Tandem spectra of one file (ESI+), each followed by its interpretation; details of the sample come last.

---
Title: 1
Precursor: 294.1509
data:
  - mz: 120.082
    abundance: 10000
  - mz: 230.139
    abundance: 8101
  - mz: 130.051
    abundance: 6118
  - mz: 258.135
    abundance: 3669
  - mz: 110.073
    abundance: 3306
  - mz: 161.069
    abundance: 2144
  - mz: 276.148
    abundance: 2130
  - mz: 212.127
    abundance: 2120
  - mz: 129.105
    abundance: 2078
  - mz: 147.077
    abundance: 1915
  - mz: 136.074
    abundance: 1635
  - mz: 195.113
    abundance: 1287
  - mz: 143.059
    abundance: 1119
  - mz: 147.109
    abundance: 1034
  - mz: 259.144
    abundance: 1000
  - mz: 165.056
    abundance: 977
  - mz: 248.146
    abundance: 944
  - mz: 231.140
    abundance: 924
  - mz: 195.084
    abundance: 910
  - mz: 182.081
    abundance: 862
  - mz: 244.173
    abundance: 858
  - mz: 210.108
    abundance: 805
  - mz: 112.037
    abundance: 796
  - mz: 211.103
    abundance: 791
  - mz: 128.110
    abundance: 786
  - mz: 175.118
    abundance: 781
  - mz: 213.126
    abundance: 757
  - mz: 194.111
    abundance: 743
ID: Low-mass fragments fit 120.082 C8H10N+. Possible markers: 120.082 (phenylalanine immonium). tR 1.9 min.

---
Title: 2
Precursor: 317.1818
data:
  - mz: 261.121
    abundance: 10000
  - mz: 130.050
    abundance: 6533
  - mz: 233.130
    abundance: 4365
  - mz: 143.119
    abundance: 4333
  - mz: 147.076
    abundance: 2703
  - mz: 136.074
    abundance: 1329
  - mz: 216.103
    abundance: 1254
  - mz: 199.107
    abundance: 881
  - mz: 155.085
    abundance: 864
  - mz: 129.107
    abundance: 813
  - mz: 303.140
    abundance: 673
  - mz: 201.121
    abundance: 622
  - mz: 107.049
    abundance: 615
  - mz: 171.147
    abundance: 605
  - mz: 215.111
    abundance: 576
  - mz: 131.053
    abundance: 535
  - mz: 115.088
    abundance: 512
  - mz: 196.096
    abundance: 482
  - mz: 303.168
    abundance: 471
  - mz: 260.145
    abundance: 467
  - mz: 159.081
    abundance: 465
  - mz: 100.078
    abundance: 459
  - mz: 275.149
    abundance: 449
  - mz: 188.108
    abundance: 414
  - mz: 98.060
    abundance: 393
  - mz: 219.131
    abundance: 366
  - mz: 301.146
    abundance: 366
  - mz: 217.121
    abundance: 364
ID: Low-mass fragments fit 147.076 C5H11N2O3+, 130.050 C5H8NO3+. tR 1.8 min.

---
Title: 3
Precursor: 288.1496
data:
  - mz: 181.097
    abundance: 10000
    label: "C9H13N2O2+"
  - mz: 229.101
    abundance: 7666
    label: "C10H17N2O2S+"
  - mz: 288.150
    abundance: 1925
    label: "C11H22N5O2S+ (precursor)"
  - mz: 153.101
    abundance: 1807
    label: "C8H13N2O+"
  - mz: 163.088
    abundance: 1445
    label: "C9H11N2O+"
  - mz: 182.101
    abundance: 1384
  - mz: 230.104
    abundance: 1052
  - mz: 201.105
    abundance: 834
    label: "C9H17N2OS+"
  - mz: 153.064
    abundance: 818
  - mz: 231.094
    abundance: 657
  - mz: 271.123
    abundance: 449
    label: "C11H19N4O2S+"
  - mz: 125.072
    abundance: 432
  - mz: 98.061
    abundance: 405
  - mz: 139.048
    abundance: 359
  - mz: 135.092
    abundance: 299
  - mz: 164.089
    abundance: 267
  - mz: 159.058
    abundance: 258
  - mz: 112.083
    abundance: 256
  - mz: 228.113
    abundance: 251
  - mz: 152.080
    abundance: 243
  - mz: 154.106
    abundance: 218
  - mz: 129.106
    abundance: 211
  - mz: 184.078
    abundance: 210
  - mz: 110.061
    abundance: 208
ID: C11H22N5O2S+; most likely C11H21N5O2S as [M+H]+. No structure assigned. tR 1.8 min.
Chance of each structure for C11H21N5O2S [M+H]+: CSCCC1NC(=O)C(CCCNC(=N)N)NC1=O (in silico) (0.20); other (0.80)

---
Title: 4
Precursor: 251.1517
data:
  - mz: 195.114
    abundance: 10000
    label: "C10H15N2O2+"
  - mz: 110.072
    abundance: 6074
    label: "C5H8N3+"
  - mz: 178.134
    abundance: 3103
    label: "C10H16N3+"
  - mz: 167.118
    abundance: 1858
    label: "C9H15N2O+"
  - mz: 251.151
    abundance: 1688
    label: "C12H19N4O2+ (precursor)"
  - mz: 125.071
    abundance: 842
    label: "C6H9N2O+"
  - mz: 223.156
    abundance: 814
    label: "C11H19N4O+"
  - mz: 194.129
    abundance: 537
    label: "C10H16N3O+"
  - mz: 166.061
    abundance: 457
    label: "C7H8N3O2+"
  - mz: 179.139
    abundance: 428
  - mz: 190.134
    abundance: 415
    label: "C11H16N3+"
  - mz: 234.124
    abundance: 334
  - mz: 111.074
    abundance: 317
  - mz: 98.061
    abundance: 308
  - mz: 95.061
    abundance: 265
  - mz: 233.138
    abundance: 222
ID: C12H19N4O2+; most likely C12H18N4O2 as [M+H]+. No structure assigned. Likely class: Carboxylic acids and derivatives. tR 1.7 min.
Chance of each structure for C12H18N4O2 [M+H]+: Cyclo(histidyl-leucyl), CC(C)CC1NC(=O)C(Cc2cnc[nH]2)NC1=O (0.37); other (0.63)

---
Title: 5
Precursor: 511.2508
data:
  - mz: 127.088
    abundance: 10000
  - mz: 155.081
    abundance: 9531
    label: "C7H11N2O2+"
  - mz: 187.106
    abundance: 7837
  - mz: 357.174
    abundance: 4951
    label: "C10H25N6O8+"
  - mz: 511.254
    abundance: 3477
    label: "C22H35N6O8+ (precursor)"
  - mz: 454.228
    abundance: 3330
    label: "C20H32N5O7+"
  - mz: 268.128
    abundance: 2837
    label: "C12H18N3O4+"
  - mz: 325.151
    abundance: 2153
    label: "C14H21N4O5+"
  - mz: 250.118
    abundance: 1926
    label: "C12H16N3O3+"
  - mz: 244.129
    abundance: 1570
    label: "C10H18N3O4+"
  - mz: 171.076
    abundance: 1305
    label: "C7H11N2O3+"
  - mz: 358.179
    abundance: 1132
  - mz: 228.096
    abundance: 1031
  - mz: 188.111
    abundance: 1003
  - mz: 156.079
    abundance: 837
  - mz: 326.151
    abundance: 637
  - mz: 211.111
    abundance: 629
    label: "C15H15O+"
  - mz: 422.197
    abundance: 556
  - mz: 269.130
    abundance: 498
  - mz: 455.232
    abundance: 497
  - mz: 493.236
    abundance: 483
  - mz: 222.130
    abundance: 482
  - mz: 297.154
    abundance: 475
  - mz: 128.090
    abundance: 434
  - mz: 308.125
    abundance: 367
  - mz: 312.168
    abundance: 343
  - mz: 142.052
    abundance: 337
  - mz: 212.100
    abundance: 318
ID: Ion formula C22H35N6O8+; adduct and structure open. tR 1.8 min.

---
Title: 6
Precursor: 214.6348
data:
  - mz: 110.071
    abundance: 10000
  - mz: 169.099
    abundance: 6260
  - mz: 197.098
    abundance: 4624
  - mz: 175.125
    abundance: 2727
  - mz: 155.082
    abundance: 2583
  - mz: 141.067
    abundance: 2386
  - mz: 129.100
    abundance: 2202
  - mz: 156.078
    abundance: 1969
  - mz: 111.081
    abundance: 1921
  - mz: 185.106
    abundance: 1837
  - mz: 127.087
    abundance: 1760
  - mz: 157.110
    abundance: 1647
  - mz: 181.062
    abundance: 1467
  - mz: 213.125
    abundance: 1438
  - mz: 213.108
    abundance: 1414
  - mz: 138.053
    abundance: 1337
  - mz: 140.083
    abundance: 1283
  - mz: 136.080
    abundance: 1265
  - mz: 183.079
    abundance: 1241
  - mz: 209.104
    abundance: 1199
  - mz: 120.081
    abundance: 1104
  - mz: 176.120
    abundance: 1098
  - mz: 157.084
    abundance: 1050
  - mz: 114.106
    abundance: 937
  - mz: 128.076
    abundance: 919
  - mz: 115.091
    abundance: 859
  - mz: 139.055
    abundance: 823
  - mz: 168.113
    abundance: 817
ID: Unknown. tR 1.6 min.

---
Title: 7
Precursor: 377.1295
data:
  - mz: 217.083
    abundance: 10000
    label: "C8H13N2O5+"
  - mz: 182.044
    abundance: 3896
    label: "C8H8NO4+"
  - mz: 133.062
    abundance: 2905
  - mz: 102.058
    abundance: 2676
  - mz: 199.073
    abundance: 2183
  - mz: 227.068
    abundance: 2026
    label: "C12H9N3O2+•"
  - mz: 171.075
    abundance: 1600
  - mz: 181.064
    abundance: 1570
    label: "C11H7N3+•"
  - mz: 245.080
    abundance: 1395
    label: "C12H11N3O3+•"
  - mz: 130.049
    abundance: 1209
    label: "C5H8NO3+"
  - mz: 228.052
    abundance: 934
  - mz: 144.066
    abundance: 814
    label: "C6H10NO3+"
  - mz: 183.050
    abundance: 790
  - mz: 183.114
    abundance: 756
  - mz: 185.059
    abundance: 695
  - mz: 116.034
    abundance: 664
    label: "C4H6NO3+"
  - mz: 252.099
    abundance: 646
    label: "C11H14N3O4+"
  - mz: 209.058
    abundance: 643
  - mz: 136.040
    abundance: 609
    label: "C7H6NO2+"
  - mz: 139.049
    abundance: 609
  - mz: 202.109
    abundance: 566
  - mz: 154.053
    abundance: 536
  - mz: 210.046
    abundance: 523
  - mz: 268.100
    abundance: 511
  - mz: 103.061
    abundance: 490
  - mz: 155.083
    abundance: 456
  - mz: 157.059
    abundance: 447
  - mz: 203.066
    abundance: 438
    label: "C7H11N2O5+"
ID: [M+H]+ of C13H20N4O9; a weak lead is Asp-Glu-Asn, NC(=O)CC(NC(=O)C(CCC(=O)O)NC(=O)C(N)CC(=O)O)C(=O)O or something close to it. tR 1.7 min.
Chance of each structure for C13H20N4O9 [M+H]+: Asp-Glu-Asn, NC(=O)CC(NC(=O)C(CCC(=O)O)NC(=O)C(N)CC(=O)O)C(=O)O (0.63); other (0.37)

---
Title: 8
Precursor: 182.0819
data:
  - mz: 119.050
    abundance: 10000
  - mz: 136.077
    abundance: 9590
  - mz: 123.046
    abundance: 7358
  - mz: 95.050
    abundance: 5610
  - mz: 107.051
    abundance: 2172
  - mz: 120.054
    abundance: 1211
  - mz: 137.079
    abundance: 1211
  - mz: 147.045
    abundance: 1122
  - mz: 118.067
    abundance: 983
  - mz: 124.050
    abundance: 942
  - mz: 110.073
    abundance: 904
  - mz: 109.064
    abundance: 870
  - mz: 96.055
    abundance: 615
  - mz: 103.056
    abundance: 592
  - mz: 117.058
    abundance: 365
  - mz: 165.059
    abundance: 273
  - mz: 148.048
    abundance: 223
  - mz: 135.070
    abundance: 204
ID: Best ion formula, uncertain: C9H12NO3+. Another ion of the same compound would help confirm this. tR 1.6 min.

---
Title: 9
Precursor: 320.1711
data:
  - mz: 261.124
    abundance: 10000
    label: "C14H17N2O3+"
  - mz: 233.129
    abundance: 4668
    label: "C13H17N2O2+"
  - mz: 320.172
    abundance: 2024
    label: "C15H22N5O3+ (precursor)"
  - mz: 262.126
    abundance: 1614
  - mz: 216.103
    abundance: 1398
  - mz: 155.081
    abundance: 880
    label: "C7H11N2O2+"
  - mz: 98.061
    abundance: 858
    label: "C5H8NO+"
  - mz: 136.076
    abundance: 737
    label: "C8H10NO+"
  - mz: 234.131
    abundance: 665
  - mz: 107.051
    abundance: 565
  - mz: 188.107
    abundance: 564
    label: "C12H14NO+"
  - mz: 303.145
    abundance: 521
    label: "C15H19N4O3+"
  - mz: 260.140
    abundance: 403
    label: "C14H18N3O2+"
  - mz: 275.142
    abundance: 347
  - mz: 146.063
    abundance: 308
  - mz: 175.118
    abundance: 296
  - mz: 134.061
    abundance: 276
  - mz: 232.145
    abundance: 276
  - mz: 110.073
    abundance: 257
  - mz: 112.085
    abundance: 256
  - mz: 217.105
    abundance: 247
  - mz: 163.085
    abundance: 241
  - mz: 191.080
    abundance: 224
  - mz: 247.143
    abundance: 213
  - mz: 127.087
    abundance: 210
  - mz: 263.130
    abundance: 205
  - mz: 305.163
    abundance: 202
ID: [M+H]+ of C15H21N5O3; a weak lead is N=C(N)NCCCC1NC(=O)C(Cc2ccc(O)cc2)NC1=O or something close to it. tR 1.7 min.
Chance of each structure for C15H21N5O3 [M+H]+: N=C(N)NCCCC1NC(=O)C(Cc2ccc(O)cc2)NC1=O (0.66); other (0.34)

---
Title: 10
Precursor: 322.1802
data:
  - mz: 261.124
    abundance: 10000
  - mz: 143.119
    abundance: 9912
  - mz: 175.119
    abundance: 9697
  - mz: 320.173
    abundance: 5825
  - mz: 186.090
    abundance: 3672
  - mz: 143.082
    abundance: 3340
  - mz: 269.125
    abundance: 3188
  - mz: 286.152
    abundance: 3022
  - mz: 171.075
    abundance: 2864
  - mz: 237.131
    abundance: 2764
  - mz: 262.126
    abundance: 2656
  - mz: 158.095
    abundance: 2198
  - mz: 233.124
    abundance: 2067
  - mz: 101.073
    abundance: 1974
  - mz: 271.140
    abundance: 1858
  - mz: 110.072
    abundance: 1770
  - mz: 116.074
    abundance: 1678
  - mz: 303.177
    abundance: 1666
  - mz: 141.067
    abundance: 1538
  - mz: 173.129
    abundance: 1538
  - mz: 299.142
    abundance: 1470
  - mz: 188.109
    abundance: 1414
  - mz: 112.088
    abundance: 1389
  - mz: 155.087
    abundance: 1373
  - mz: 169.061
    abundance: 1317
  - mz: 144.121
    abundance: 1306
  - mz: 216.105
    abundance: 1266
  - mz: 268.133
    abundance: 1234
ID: No confident match or formula. tR 1.9 min.

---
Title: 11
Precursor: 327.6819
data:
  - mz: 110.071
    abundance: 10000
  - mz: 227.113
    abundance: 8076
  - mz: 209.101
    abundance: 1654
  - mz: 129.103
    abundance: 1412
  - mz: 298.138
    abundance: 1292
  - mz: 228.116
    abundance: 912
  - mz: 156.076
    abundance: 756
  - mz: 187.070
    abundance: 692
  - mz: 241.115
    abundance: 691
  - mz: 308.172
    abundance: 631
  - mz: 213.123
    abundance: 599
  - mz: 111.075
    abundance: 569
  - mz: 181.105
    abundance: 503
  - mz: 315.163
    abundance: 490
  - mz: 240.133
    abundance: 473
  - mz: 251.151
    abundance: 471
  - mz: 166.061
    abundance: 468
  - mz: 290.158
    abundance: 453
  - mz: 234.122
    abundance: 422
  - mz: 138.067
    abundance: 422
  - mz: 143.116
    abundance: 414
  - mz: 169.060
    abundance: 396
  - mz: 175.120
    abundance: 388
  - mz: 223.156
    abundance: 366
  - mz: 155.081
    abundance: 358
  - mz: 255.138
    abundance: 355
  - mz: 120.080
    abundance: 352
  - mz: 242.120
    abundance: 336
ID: Unknown. tR 1.6 min.

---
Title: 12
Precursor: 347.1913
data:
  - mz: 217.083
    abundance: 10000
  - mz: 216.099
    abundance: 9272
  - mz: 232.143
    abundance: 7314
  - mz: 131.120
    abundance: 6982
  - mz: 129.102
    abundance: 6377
    label: "C6H13N2O+"
  - mz: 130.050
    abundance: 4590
    label: "C5H8NO3+"
  - mz: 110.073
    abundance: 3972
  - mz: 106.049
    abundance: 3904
    label: "C3H8NO3+"
  - mz: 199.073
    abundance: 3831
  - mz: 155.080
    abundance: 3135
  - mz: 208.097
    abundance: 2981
    label: "C11H14NO3+"
  - mz: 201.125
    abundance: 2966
    label: "C12H15N3+•"
  - mz: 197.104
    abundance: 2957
    label: "C8H13N4O2+"
  - mz: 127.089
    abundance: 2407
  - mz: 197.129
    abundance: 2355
    label: "C10H17N2O2+"
  - mz: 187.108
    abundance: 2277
    label: "C8H15N2O3+"
  - mz: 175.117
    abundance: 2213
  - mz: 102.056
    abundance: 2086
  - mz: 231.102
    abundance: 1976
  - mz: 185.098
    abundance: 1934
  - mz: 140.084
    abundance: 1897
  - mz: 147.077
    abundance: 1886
    label: "C5H11N2O3+"
  - mz: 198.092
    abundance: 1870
    label: "C13H12NO+"
  - mz: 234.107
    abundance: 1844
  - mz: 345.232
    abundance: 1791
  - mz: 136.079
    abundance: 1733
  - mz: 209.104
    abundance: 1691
    label: "C11H15NO3+•"
  - mz: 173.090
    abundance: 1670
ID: C14H27N4O6+; most likely C14H26N4O6 as [M+H]+. No structure assigned. tR 1.6 min.

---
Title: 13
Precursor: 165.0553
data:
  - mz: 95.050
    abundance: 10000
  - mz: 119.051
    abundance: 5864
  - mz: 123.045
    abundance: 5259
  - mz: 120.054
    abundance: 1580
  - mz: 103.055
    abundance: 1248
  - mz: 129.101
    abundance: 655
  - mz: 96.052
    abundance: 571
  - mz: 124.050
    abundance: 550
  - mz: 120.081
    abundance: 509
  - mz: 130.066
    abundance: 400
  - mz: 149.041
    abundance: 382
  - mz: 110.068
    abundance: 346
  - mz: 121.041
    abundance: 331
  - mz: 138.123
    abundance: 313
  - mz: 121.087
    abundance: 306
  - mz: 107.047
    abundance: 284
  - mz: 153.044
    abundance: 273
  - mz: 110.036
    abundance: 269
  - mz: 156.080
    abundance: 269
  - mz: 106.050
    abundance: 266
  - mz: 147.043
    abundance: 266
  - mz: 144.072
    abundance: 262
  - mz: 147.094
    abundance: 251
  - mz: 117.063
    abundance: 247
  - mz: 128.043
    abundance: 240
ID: Losses from the precursor: C2H2O to 123.045, CH2O2 to 119.051. Low-mass fragments fit 103.055 C8H7+, 95.050 C6H7O+. tR 1.6 min.

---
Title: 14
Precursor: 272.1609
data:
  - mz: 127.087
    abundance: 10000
    label: "C6H11N2O+"
  - mz: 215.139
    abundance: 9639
    label: "C10H19N2O3+"
  - mz: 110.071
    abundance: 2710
    label: "C5H8N3+"
  - mz: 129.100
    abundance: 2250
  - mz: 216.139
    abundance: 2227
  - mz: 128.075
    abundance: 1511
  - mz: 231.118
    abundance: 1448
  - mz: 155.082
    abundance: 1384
    label: "C7H11N2O2+"
  - mz: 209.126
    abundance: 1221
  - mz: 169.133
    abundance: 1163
    label: "C9H17N2O+"
  - mz: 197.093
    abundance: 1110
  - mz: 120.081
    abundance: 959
    label: "C8H10N+"
  - mz: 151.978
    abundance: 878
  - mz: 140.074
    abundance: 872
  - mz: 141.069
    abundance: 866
    label: "C11H9+"
  - mz: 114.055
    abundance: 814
    label: "C5H8NO2+"
  - mz: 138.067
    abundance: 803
    label: "C6H8N3O+"
  - mz: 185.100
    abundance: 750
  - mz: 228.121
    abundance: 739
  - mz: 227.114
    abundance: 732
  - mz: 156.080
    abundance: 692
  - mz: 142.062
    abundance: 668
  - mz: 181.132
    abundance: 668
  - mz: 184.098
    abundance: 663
    label: "C9H14NO3+"
  - mz: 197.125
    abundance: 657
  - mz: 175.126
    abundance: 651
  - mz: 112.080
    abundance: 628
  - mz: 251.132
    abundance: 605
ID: C12H22N3O4+; most likely C12H21N3O4 as [M+H]+. No structure assigned. Likely class: Carboxylic acids and derivatives. tR 1.9 min.
Chance of each structure for C12H21N3O4 [M+H]+: Gly-Pro-Val, CC(C)C(NC(=O)C1CCCN1C(=O)CN)C(=O)O (0.21); other (0.79)

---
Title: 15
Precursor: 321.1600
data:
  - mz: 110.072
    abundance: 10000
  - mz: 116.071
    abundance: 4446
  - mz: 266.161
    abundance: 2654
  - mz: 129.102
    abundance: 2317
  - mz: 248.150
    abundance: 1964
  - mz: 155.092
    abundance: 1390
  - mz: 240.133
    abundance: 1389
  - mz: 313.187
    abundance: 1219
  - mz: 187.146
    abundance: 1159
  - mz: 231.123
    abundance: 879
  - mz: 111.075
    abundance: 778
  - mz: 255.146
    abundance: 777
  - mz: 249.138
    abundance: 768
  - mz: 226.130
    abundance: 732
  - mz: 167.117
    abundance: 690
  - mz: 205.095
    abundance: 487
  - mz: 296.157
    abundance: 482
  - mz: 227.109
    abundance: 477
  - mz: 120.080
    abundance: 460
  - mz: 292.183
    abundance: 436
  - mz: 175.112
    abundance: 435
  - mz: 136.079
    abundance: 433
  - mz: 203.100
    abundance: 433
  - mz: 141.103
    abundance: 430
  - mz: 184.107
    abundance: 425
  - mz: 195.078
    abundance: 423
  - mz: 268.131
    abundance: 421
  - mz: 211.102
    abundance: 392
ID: Low-mass fragments fit 155.092 C6H11N4O+, 129.102 C6H13N2O+, 116.071 C5H10NO2+. tR 1.6 min.

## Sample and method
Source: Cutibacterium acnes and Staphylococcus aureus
Acquired on: maXis
Study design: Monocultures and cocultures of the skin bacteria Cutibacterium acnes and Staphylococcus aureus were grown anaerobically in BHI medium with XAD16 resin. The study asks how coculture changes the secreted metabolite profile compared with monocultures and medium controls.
Sample: extract: methanol-water (4:1); method: C18 reversed phase, maXis Q-TOF, ESI positive; setting: anaerobic; strain: KPA171202 and JE2; medium: BHI with XAD16; material: culture XAD16 extract; treatment: coculture
Project: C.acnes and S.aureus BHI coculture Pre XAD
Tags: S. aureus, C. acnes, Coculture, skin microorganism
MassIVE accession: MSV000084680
